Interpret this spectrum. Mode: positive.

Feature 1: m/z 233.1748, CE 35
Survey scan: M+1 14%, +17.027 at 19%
Moderate (5-20%) at m/z 133.949.
Intense (>20%) at m/z 57.034 [C3H5O+], 59.049 [C3H7O+].
Which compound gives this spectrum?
Best ion formula, uncertain: C12H25O4+. RT 18.8 min.

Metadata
Organism: Vibrio cholerae
Acquired on: Thermo Fusion Orbitrap
Study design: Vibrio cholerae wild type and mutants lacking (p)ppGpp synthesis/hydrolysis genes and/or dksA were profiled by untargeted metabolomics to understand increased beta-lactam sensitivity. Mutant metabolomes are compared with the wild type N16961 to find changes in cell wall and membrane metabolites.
This injection: material: bacterial cells; method: hilic pos; strain: N16961 background; factor: mutanat; sample source: Bacterial origin
Data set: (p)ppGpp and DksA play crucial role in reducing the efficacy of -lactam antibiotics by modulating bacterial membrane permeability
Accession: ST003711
